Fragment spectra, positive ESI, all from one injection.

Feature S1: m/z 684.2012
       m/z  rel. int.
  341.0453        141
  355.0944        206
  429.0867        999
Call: Likely siloxane background ion. RT 21.5 min.

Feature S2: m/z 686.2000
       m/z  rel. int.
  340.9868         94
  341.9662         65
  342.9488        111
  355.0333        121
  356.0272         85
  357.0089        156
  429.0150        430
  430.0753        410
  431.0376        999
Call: Likely siloxane background ion. This scan alone may not settle the call. RT 21.5 min.

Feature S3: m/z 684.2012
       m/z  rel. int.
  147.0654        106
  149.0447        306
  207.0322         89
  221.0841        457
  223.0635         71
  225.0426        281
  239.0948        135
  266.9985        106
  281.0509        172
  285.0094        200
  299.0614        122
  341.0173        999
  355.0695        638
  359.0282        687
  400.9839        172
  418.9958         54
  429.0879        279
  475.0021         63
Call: Small ions: 149.0447 C5H9O5+, 147.0654 C6H11O4+. RT 21.7 min.

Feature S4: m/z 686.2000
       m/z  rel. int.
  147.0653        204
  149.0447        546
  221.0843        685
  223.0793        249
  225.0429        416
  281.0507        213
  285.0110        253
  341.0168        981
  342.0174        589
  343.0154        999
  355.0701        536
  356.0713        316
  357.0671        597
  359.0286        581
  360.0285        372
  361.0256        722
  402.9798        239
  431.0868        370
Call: Small ions: 149.0447 C5H9O5+, 147.0653 C6H11O4+. RT 21.7 min.

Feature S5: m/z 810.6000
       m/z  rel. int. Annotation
  146.9819        857
  184.0734        455 C5H15NO4P+
  467.2544         43 C25H40O6P+
  605.5513        474 C39H73O4+
  626.5750         39
  627.5323        999 C41H71O4+
  750.5682         35
  751.5246        722 C43H76O8P+ (loss of C3H9N)
  810.5985        442 precursor
Call: A weak lead: PC 38:4, C46H85NO8P, [M]+. This scan alone may not settle the call. RT 22.0 min.

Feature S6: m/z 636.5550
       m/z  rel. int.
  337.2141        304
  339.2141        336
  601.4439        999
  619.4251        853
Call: Ion formula C39H74NO5+; adduct and structure open. This scan alone may not settle the call. Much of the strong signal is not assigned to this ion. RT 22.4 min.

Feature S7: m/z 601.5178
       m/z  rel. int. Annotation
   93.0696         54    C7H9+
   95.0853        206   C7H11+
   97.1009         71   C7H13+
  107.0854         50   C8H11+
  109.1010        157   C8H13+
  121.1011        117   C9H13+
  123.1168         90   C9H15+
  135.1169        111  C10H15+
  137.1325         49  C10H17+
  149.1324         70  C11H17+
  163.1481         40  C12H19+
  245.2265         41  C18H29+
  247.2422         40  C18H31+
  263.2370        135 C18H31O+
  265.2526         77 C18H33O+
  527.4824         77 C36H63O2+ (loss of C3H6O2)
  545.4935        127 C36H65O3+ (loss of C3H4O)
  601.5192        999 precursor
Call: Best ion formula, uncertain: C39H69O4+. RT 22.4 min.

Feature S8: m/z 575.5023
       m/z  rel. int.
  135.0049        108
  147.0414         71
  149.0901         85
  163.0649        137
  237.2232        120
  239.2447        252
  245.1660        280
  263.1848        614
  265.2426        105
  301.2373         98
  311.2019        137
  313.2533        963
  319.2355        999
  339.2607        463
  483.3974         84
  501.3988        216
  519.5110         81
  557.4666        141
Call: Ion formula C37H67O4+; adduct and structure open. This scan alone may not settle the call. Much of the strong signal is not assigned to this ion. RT 22.4 min.

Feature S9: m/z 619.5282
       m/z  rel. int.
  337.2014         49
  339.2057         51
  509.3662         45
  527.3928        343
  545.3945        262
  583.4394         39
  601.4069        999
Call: Ion formula C39H71O5+; adduct and structure open. This scan alone may not settle the call. Much of the strong signal is not assigned to this ion. RT 22.5 min.

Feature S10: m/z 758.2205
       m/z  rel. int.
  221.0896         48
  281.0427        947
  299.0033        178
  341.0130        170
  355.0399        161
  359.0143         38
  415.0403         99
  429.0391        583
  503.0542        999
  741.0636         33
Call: Likely siloxane background ion. This scan alone may not settle the call. RT 22.6 min.

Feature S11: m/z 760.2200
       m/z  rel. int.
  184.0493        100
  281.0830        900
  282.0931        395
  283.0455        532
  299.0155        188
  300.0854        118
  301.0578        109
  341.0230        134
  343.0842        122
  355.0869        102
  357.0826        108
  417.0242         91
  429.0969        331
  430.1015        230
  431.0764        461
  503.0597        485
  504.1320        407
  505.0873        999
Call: Likely siloxane background ion. This scan alone may not settle the call. RT 22.6 min.

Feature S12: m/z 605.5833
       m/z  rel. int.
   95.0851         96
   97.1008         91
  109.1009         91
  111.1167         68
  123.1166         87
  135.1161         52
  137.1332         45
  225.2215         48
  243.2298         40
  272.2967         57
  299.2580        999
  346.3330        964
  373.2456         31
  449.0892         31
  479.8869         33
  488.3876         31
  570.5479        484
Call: Likely inorganic or metal-containing ion. This scan alone may not settle the call. RT 22.6 min.

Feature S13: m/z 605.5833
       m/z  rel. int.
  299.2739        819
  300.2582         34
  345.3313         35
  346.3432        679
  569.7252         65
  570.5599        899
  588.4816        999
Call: Likely inorganic or metal-containing ion. This scan alone may not settle the call. RT 22.6 min.

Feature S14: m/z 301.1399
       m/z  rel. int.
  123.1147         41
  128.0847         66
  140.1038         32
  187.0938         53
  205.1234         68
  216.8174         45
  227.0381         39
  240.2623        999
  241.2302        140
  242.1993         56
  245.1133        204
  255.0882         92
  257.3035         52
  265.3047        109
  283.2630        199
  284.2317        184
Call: Best ion formula, uncertain: C16H22NaO4+. This scan alone may not settle the call. RT 22.8 min.

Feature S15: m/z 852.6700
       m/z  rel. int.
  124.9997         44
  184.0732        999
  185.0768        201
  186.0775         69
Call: Best ion formula, uncertain: C50H93NO7P+. What was isolated is the M+2 isotope of that ion. RT 22.9 min.

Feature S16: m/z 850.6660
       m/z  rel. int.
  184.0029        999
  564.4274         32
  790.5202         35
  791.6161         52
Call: Likely the lipid PC 42:3 (C50H94NO8P, [M+H-H2O]+). RT 23.0 min.

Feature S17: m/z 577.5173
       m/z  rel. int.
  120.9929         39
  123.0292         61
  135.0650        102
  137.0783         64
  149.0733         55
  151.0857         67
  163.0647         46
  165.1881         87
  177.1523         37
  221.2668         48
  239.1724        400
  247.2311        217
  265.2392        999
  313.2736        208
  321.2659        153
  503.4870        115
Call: Ion formula C37H69O4+; adduct and structure open. This scan alone may not settle the call. Much of the strong signal is not assigned to this ion. RT 23.2 min.

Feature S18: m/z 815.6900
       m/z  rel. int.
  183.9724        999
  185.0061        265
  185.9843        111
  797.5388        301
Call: Best ion formula, uncertain: C47H94N2O6P+. What was isolated is the M+2 isotope of that ion. RT 23.3 min.

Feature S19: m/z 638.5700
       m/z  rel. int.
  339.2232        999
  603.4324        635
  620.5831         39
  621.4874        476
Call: Best ion formula, uncertain: C39H76NO5+. This scan alone may not settle the call. Much of the strong signal is not assigned to this ion. RT 23.3 min.

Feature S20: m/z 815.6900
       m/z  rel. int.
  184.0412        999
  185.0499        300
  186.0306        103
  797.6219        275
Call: Best ion formula, uncertain: C47H94N2O6P+. What was isolated is the M+2 isotope of that ion. RT 23.4 min.

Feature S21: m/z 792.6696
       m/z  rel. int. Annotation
  252.2685        119 C17H34N+
  264.2685        999 C18H34N+
  282.2792        117 C18H36NO+
  614.6234         50 C42H80NO+
  630.6190         31
Call: Likely the lipid HexCer 42:2;O2 (C48H91NO8, [M+H-H2O]+). RT 23.5 min.

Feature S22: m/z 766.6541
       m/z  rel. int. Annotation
  264.2279        651
  574.5503         51
  586.5566        999 C39H72NO2+
  588.5701        162 C39H74NO2+
  604.5655        298 C39H74NO3+
Call: Ion C46H88NO7+, likely [M+H-H2O]+ of C46H89NO8; structure open. This scan alone may not settle the call. RT 23.5 min.

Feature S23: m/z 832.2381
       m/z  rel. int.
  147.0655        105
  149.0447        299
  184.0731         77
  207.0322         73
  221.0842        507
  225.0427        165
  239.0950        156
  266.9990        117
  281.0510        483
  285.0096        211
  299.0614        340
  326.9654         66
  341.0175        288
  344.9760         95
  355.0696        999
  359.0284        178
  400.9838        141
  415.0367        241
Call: Small ions: 149.0447 C5H9O5+, 147.0655 C6H11O4+. RT 23.6 min.

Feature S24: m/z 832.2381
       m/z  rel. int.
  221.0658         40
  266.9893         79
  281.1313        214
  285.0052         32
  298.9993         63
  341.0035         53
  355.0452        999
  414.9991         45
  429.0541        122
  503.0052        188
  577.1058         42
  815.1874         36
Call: Likely siloxane background ion. This scan alone may not settle the call. RT 23.6 min.

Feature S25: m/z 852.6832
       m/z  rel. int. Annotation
  184.0281        999 C8H9O3P+•
  566.3917         31
  792.6219        181
  793.6465         96 C48H90O6P+ (loss of C2H5NO)
Call: Best ion formula, uncertain: C50H95NO7P+. This scan alone may not settle the call. RT 23.9 min.

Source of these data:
Instrument: LTQ Velos ETD
Sample: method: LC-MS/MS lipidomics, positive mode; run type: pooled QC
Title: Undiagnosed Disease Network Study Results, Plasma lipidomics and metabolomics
